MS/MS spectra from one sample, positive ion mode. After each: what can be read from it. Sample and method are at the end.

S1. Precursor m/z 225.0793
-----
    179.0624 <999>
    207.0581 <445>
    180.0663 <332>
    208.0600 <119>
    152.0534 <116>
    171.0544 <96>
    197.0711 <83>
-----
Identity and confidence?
Tentative composition C12H9N4O+. Some main peaks are unassigned, so the spectrum may be mixed. Eluted at 199 s.

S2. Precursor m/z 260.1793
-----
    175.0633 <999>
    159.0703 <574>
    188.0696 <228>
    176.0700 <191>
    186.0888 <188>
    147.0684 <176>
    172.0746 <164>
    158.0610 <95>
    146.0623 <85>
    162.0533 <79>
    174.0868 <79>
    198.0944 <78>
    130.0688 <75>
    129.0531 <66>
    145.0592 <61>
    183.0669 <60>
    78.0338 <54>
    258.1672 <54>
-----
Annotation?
Tentative composition C15H22N3O+. The call may need more than this one scan. Eluted at 212 s.

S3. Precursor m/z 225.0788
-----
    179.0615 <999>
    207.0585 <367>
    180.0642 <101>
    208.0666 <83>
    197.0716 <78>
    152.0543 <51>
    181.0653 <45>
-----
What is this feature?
Tentative composition C12H9N4O+. Eluted at 197 s.

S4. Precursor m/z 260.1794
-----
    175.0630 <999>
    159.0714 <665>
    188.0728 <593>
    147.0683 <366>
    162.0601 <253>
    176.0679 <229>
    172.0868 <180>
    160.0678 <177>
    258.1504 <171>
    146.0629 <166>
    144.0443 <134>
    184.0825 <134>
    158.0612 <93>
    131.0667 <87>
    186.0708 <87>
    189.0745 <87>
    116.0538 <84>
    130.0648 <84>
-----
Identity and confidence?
Tentative composition C15H22N3O+. The call may need more than this one scan. Eluted at 201 s.

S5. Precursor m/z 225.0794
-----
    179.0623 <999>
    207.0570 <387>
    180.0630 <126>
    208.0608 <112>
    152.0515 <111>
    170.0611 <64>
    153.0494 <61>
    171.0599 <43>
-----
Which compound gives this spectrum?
Tentative composition C12H9N4O+. Some main peaks are unassigned, so the spectrum may be mixed. Eluted at 205 s.

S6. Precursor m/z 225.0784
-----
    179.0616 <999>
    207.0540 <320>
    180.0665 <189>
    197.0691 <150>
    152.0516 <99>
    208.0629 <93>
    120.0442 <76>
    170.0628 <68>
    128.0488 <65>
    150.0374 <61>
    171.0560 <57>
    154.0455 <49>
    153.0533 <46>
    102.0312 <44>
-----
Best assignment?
Tentative composition C12H9N4O+. Eluted at 191 s.

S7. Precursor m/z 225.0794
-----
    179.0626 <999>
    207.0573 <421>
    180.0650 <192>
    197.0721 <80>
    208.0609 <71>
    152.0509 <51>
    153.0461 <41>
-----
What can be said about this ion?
Tentative composition C12H9N4O+. Some main peaks are unassigned, so the spectrum may be mixed. Eluted at 201 s.

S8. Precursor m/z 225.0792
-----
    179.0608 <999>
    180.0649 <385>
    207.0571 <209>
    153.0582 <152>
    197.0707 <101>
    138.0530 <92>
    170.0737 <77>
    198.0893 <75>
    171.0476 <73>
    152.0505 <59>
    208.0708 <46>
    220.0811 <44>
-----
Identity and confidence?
Tentative composition C12H9N4O+. A better scan would help confirm this. Eluted at 208 s.

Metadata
Species: Pseudomonas aeruginosa
Instrument: microTOF LC
Extract: ethyl acetate/methanol
Genotype: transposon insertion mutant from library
Strain: PA14
Dataset: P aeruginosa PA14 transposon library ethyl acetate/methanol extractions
